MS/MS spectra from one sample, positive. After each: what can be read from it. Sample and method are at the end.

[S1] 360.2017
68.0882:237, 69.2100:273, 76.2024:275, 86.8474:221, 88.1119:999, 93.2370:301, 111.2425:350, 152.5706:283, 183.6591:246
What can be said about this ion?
Composition C17H30NO7+; not identified further. This ion alone may not settle the call. Much of the strong signal is not assigned to this ion. The spectrum may be mixed. Observed at 18.0 min. Energy setting: 30.

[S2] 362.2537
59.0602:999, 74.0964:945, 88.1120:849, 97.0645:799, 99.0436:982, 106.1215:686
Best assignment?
Tentative composition C18H36NO6+. This scan alone may not settle the call. Confidence 0.88. The spectrum may be mixed. Observed at 18.0 min. Energy setting: 30.
Annotated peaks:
74.0964 C4H12N+
88.1120 C5H14N+
97.0645 C6H9O+
99.0436 C5H7O2+

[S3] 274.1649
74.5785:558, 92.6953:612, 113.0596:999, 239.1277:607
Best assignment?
C13H24NO5+; most likely C13H20O5 as [M+NH4]+. No structure assigned. This scan alone may not settle the call. Confidence 0.91. The spectrum may be mixed. Observed at 18.1 min. Energy setting: 30.
Annotated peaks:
113.0596 C6H9O2+
239.1277 C13H19O4+ (H2O + NH3 lost)

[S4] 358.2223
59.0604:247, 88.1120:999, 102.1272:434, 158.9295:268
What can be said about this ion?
Tentative composition C18H32NO6+. This scan alone may not settle the call. Confidence 0.71. The spectrum may be mixed. Observed at 18.0 min. Energy setting: 30.
Annotated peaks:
88.1120 C5H14N+
102.1272 C6H16N+

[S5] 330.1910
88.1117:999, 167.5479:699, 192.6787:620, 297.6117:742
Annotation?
Tentative composition C16H28NO6+. This scan alone may not settle the call. Much of the strong signal is not assigned to this ion. The spectrum may be mixed. Observed at 18.1 min. Energy setting: 30.

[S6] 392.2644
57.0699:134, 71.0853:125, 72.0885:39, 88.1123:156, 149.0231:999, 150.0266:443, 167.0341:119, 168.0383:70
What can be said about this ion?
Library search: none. No formula scored well. By mass alone: 88.1123 C5H14N+, 71.0853 C5H11+, 57.0699 C4H9+. The spectrum may be mixed. Observed at 18.1 min. Energy setting: 30.

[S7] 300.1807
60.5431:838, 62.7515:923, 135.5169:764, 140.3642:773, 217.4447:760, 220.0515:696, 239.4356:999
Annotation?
Composition C15H26NO5+; not identified further. This scan alone may not settle the call. Much of the strong signal is not assigned to this ion. Observed at 18.0 min. Energy setting: 30.

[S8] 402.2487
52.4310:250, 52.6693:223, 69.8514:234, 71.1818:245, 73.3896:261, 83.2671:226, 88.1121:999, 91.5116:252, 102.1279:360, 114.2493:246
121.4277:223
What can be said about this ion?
Tentative composition C20H36NO7+. This ion alone may not settle the call. Much of the strong signal is not assigned to this ion. The spectrum may be mixed. Observed at 18.1 min. Energy setting: 30.

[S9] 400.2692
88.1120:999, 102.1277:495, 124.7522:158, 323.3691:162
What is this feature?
Tentative composition C21H38NO6+. This ion alone may not settle the call. Confidence 0.74. The spectrum may be mixed. Observed at 18.0 min. Energy setting: 30.
Annotated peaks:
88.1120 C5H14N+
102.1277 C6H16N+

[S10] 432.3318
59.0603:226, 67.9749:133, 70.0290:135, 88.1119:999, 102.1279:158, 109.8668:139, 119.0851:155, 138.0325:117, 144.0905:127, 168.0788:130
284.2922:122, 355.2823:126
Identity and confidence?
Tentative composition C23H46NO6+. Confidence 0.59. The spectrum may be mixed. Observed at 18.0 min. Energy setting: 30.
Annotated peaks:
119.0851 C9H11+
168.0788 C9H12O3+•

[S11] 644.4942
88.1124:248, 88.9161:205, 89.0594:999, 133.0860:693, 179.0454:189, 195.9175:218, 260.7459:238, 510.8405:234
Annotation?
Tentative composition C32H70NO11+. Likely class: Organooxygen compounds. Confidence 0.75. Observed at 18.1 min. Energy setting: 30.
Annotated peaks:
89.0594 C4H9O2+
133.0860 C6H13O3+

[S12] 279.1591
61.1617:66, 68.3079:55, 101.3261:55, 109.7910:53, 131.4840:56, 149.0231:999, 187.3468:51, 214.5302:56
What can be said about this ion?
Composition C16H23O4+; not identified further. Likely class: Benzene and substituted derivatives. This scan alone may not settle the call. Confidence 0.98. Observed at 18.1 min. Energy setting: 30.
Annotated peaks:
149.0231 C8H5O3+
Possible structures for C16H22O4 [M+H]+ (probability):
0.23 Dibutyl phthalate, CCCCOC(=O)c1ccccc1C(=O)OCCCC
0.14 Diisobutyl phthalate, CC(C)COC(=O)c1ccccc1C(=O)OCC(C)C
0.03 Octyl hydrogen phthalate, CCCCCCCCOC(=O)c1ccccc1C(=O)O
0.60 none of these

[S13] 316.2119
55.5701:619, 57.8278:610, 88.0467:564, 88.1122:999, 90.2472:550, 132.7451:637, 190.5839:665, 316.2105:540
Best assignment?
Tentative composition C16H30NO5+. This scan alone may not settle the call. Much of the strong signal is not assigned to this ion. The spectrum may be mixed. Observed at 18.1 min. Energy setting: 30.

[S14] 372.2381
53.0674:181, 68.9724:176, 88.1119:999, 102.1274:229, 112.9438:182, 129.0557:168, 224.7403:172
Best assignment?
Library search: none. No formula scored well. By mass alone: 102.1274 C6H16N+, 88.1119 C5H14N+. The spectrum may be mixed. Observed at 18.1 min. Energy setting: 30.

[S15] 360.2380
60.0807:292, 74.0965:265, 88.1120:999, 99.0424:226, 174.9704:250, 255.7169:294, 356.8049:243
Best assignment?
Tentative composition C18H34NO6+. Confidence 0.57. The spectrum may be mixed. Observed at 18.1 min. Energy setting: 30.
Annotated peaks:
60.0807 C3H10N+
74.0965 C4H12N+
88.1120 C5H14N+

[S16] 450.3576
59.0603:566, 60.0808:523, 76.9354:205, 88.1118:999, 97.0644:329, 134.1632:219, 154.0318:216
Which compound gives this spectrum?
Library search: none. No formula scored well. By mass alone: 97.0644 C6H9O+, 88.1118 C5H14N+, 60.0808 C3H10N+, 59.0603 C2H7N2+. The spectrum may be mixed. Observed at 18.1 min. Energy setting: 30.

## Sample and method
Organism or sample type: Caenorhabditis elegans
MS platform: Thermo Orbitrap ID-X Tribrid
Medium: NGM plates with OP50, 51 mM NaCl
Material: whole worms (day 1 adults)
Method: positive mode lipidomics, C18
Time: day 1 adult
Genotype: osm-8(dr170) mutant
Run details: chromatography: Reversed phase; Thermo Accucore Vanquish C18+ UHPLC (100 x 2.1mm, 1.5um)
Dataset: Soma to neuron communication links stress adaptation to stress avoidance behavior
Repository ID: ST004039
